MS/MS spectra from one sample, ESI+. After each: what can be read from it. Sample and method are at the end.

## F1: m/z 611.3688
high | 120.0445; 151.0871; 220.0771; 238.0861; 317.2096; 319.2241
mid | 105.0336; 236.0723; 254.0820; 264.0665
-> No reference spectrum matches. No confident formula. Fragments with one fitting formula: 151.0871 C8H11N2O+. RT = 321 s

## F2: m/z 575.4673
high | 95.0857 [C7H11+]; 159.1171 [C12H15+]; 185.1334 [C14H17+]; 279.2344
mid | 81.0714; 123.1165 [C9H15+]; 135.1159; 261.2232 [C18H29O+]; 271.1702 [C18H23O2+]; 411.1857
-> Tentative composition C36H63O5+. Another ion of the same compound would help confirm this. RT = 323 s

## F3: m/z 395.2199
high | 293.1514 [C18H22NaO2+]; 295.1676 [C18H24NaO2+]; 395.2199 [C23H32NaO4+ (precursor)]
mid | 157.1021 [C12H13+]; 159.1183 [C12H15+]; 235.1494 [C18H19+]; 249.1632; 250.1711; 294.1573; 296.1721
-> Tentative composition C23H32NaO4+. RT = 326 s

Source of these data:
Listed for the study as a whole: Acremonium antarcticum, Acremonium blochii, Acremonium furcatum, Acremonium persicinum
MS platform: impact HD
Preparation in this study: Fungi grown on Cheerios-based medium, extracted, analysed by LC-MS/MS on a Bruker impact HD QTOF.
Study design: Fungal isolates from a culture collection were grown on a Cheerios-based medium and profiled by LC-MS/MS for molecular networking. The runs include many fungal isolates, medium-only Cheerios controls, blanks and pooled QC.
Medium: Cheerios-based medium
Method: LC-MS/MS, Bruker impact HD
Title: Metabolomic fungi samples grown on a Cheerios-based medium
